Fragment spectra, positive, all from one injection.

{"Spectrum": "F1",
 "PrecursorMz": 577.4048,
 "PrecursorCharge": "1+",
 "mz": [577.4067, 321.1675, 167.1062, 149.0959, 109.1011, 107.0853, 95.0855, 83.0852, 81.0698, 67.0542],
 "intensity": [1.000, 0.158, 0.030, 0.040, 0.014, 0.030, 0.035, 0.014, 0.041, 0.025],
 "ion": ["precursor", "C16H26NaO5+", "C10H15O2+", "C10H13O+", "C8H13+", "C8H11+", "C7H11+", "C6H11+", "C6H9+", "C5H7+"]}
Annotation: Tentative composition C32H58NaO7+. RT = 560 s

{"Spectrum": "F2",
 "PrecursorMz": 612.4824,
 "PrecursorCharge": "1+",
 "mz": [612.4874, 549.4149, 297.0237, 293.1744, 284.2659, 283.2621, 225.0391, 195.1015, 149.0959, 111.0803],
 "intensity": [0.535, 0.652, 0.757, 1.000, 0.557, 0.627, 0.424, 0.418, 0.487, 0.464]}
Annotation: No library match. No formula scored well. Low-mass fragments fit 149.0959 C10H13O+, 111.0803 C7H11O+. RT = 560 s

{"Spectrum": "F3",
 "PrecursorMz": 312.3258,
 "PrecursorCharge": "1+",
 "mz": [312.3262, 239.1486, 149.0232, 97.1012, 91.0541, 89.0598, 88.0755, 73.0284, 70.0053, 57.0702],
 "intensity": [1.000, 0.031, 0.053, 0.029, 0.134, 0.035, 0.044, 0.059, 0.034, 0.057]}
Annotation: The ion is C20H42NO+. RT = 561 s

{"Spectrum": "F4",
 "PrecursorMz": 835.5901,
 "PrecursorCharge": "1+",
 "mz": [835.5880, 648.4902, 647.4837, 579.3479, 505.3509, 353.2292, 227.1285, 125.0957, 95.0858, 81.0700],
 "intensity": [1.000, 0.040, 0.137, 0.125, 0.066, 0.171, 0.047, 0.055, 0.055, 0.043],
 "ion": ["precursor", "", "C37H68NaO7+ loss of C9H16O4", "C30H52NaO9+", "", "C18H34NaO5+", "C12H19O4+", "", "C7H11+", "C6H9+"]}
Annotation: C46H84NaO11+; most likely C46H84O11 as [M+Na]+. No structure assigned. Another ion of the same compound would help confirm this. RT = 561 s

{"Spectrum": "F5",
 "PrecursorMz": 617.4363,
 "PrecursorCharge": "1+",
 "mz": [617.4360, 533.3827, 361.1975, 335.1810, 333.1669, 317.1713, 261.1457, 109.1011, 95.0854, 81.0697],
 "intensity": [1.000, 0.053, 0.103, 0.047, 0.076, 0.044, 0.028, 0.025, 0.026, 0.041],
 "ion": ["precursor", "", "C19H30NaO5+", "", "C17H26NaO5+", "C17H26NaO4+", "C14H22NaO3+", "C8H13+", "C7H11+", "C6H9+"]}
Annotation: Tentative composition C35H62NaO7+. Another ion of the same compound would help confirm this. RT = 561 s

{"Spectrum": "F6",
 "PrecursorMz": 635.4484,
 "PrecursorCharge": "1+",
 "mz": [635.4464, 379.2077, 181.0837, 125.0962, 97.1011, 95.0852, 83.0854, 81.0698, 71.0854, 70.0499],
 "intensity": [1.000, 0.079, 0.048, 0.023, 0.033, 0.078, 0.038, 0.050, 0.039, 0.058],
 "ion": ["precursor", "C19H32NaO6+", "C8H14NaO3+", "", "C7H13+", "C7H11+", "C6H11+", "C6H9+", "C5H11+", ""]}
Annotation: C35H64NaO8+; most likely C35H64O8 as [M+Na]+. No structure assigned. RT = 560 s

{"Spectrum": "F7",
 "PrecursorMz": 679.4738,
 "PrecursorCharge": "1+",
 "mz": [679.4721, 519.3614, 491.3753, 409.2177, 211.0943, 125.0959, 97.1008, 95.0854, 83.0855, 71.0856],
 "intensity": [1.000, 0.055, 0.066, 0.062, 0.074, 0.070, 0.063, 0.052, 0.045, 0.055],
 "ion": ["precursor", "", "", "C20H34NaO7+", "C9H16NaO4+", "", "C7H13+", "C7H11+", "C6H11+", "C5H11+"]}
Annotation: Tentative composition C37H68NaO9+. RT = 561 s

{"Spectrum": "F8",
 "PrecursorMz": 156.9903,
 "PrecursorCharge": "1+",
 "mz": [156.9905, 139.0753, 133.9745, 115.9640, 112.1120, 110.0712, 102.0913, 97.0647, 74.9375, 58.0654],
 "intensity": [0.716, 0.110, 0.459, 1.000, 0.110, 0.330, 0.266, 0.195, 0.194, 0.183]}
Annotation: Likely inorganic or metal-containing ion. This scan alone may not settle the call. RT = 560 s

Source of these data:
Source given for the study: built environment
Instrument: Q Exactive
Extract: 50% ethanol
Method: C18 positive ESI Q Exactive Plus
Study: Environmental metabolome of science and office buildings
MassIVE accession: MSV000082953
